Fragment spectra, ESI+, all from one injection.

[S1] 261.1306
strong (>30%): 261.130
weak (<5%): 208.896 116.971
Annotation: Tentative composition C10H22NaO6+. A better scan would help confirm this. Retention 250 s.

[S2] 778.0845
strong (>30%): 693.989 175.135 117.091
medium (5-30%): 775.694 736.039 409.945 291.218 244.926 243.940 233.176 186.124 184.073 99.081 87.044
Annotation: Losses from the precursor: C3H6 to 736.039. Retention 498 s.

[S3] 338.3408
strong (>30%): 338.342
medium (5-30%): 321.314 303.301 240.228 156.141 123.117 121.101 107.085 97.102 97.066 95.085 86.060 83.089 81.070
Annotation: Ion C22H44NO+, likely [M+H]+ of C22H43NO; structure open. Likely class: Fatty Acyls. Retention 472 s.
Fragment ions: m/z 81.070 C6H9+; m/z 86.060 C4H8NO+; m/z 95.085 C7H11+; m/z 97.066 C6H9O+; m/z 97.102 C7H13+; m/z 107.085 C8H11+; m/z 121.101 C9H13+; m/z 123.117 C9H15+; m/z 321.314 C22H41O+ (loss of NH3); m/z 338.342 C22H44NO+ (precursor)

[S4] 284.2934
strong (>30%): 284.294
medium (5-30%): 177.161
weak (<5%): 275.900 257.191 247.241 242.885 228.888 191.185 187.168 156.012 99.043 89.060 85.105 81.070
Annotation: Tentative composition C18H38NO+. A better scan would help confirm this. Retention 414 s.

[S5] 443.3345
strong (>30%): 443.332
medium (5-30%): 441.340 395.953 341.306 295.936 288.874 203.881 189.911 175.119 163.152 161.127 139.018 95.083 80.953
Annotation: Composition C23H48NaO6+; not identified further. This ion alone may not settle the call. Retention 326 s.

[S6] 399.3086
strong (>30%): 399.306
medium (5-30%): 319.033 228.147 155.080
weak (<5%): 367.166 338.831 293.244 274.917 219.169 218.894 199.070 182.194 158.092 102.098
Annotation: Tentative composition C21H44NaO5+. This ion alone may not settle the call. Retention 328 s.

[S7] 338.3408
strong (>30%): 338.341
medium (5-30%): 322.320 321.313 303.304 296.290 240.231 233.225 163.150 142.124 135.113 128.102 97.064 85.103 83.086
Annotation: Composition C22H44NO+; not identified further. Retention 434 s.

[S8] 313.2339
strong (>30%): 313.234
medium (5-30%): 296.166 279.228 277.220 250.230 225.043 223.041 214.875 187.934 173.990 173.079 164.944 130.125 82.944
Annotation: Tentative composition C16H34NaO4+. This ion alone may not settle the call. Retention 259 s.

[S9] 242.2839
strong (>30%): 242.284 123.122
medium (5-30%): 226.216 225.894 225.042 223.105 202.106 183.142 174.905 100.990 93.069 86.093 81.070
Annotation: Tentative composition C16H36N+. Retention 248 s.

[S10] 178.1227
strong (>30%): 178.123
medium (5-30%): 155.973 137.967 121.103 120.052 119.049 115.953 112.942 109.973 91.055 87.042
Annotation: Tentative composition C11H16NO+. Retention 255 s.

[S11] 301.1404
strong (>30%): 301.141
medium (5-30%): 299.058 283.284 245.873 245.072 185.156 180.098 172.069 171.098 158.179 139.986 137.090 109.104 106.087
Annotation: Composition C16H22NaO4+; not identified further. This ion alone may not settle the call. Retention 304 s.

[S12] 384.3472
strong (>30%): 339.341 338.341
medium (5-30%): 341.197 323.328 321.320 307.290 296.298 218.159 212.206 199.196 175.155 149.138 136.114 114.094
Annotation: Composition C23H46NO3+; not identified further. Much of the strong signal is not assigned to this ion. Retention 409 s.

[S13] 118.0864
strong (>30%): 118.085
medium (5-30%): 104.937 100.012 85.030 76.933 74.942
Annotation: Composition C5H12NO2+; not identified further. Retention 244 s.

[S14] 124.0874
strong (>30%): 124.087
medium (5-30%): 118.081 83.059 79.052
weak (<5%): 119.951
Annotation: Tentative composition C6H10N3+. A better scan would help confirm this. Retention 383 s.

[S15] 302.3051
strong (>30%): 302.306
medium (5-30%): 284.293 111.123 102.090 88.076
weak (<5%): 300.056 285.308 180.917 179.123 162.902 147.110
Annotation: Ion C18H40NO2+, likely [M+H]+ of C18H39NO2; structure open. Retention 297 s.
Fragment ions: m/z 88.076 C4H10NO+; m/z 102.090 C5H12NO+; m/z 284.293 C18H38NO+ (loss of H2O); m/z 302.306 C18H40NO2+ (precursor)
Candidates, with the chance of each: 2,2'-(Tetradecylimino)diethanol, CCCCCCCCCCCCCCN(CCO)CCO as [M+H]+: 0.28; stearic acid, CCCCCCCCCCCCCCCCCC(=O)O as [M+NH4]+: 0.09; other: 0.63

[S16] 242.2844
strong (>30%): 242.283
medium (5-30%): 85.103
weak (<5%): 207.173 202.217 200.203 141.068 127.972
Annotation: Composition C16H36N+; not identified further. A better scan would help confirm this. Retention 314 s.

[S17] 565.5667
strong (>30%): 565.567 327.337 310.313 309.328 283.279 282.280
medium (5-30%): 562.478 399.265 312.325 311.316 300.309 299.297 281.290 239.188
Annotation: Tentative composition C36H73N2O2+. Retention 514 s.

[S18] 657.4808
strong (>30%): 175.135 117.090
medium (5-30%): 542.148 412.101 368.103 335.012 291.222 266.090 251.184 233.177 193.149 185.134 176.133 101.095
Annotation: Tentative composition C33H69O12+. A better scan would help confirm this. Much of the strong signal is not assigned to this ion. Retention 233 s.

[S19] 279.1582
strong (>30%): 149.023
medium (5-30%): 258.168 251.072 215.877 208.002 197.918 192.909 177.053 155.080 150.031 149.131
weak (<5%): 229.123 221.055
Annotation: [M+H]+ of C16H22O4; a weak lead is Dibutyl phthalate, CCCCOC(=O)c1ccccc1C(=O)OCCCC or something close to it. Likely class: Benzene and substituted derivatives. Retention 303 s.
Fragment ions: m/z 149.023 C8H5O3+ (loss of C8H18O); m/z 149.131 C11H17+ (loss of C5H6O4); m/z 229.123 C15H17O2+ (loss of CH6O2)
Candidates for C16H22O4 [M+H]+, with the chance of each: Dibutyl phthalate, CCCCOC(=O)c1ccccc1C(=O)OCCCC: 0.19; Octyl hydrogen phthalate, CCCCCCCCOC(=O)c1ccccc1C(=O)O: 0.04; other: 0.77

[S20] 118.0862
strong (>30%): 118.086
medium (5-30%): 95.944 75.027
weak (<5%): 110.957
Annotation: Tentative composition C5H12NO2+. Retention 273 s.

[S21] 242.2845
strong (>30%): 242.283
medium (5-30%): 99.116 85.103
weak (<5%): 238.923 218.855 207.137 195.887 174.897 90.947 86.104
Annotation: Composition C16H36N+; not identified further. Retention 368 s.

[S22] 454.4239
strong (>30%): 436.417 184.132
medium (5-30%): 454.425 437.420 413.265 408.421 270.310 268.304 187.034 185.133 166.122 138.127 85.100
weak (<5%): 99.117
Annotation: [M+H]+ of C28H55NO3; a weak lead is 10-(octadecylamino)-10-oxodecanoic acid, CCCCCCCCCCCCCCCCCCNC(=O)CCCCCCCCC(=O)O or something close to it. Likely class: Fatty Acyls. Retention 454 s.
Fragment ions: m/z 85.100 C6H13+; m/z 99.117 C7H15+; m/z 166.122 C10H16NO+; m/z 184.132 C10H18NO2+; m/z 408.421 C27H54NO+ (loss of CH2O2); m/z 436.417 C28H54NO2+ (loss of H2O); m/z 454.425 C28H56NO3+ (precursor)
Candidates for C28H55NO3 [M+H]+, with the chance of each: 10-(octadecylamino)-10-oxodecanoic acid, CCCCCCCCCCCCCCCCCCNC(=O)CCCCCCCCC(=O)O: 0.65; other: 0.35

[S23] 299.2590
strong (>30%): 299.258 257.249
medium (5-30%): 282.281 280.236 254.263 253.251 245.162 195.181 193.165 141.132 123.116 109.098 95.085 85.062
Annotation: Composition C18H35O3+; not identified further. Retention 324 s.

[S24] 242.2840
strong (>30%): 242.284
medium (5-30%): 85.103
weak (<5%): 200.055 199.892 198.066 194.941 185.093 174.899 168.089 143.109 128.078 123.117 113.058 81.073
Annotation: Tentative composition C16H36N+. Retention 273 s.

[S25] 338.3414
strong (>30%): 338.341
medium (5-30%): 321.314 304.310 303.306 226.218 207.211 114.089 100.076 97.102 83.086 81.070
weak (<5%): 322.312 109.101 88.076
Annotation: Tentatively the lipid FA 22:1 amide (C22H43NO, [M+H]+). Retention 500 s.
Fragment ions: m/z 81.070 C6H9+; m/z 83.086 C6H11+; m/z 88.076 C4H10NO+; m/z 97.102 C7H13+; m/z 100.076 C5H10NO+; m/z 109.101 C8H13+; m/z 207.211 C15H27+ (loss of C7H17NO); m/z 303.306 C22H39+ (loss of H2O + NH3); m/z 321.314 C22H41O+ (loss of NH3); m/z 322.312 C21H40NO+ (loss of CH4); m/z 338.341 C22H44NO+ (precursor)

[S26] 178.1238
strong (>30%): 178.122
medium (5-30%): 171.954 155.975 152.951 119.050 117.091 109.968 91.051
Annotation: Composition C11H16NO+; not identified further. A better scan would help confirm this. Retention 288 s.

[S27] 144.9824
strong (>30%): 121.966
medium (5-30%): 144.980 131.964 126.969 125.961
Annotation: Tentative composition C5H2N2NaS+. Much of the strong signal is not assigned to this ion. Retention 515 s.

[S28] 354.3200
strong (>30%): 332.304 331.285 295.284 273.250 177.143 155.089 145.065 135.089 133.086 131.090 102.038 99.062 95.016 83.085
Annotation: No confident match or formula. Retention 397 s.

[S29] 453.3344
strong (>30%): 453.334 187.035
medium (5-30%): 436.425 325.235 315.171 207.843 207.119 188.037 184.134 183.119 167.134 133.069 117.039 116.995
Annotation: Tentative composition C23H50O6P+. A better scan would help confirm this. Retention 471 s.

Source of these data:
Instrument: maXis
Method: RP C18 LC-MS/MS positive, maXis qTOF
Run type: blank
Study: AMG 500 antibiotics 09222016
MassIVE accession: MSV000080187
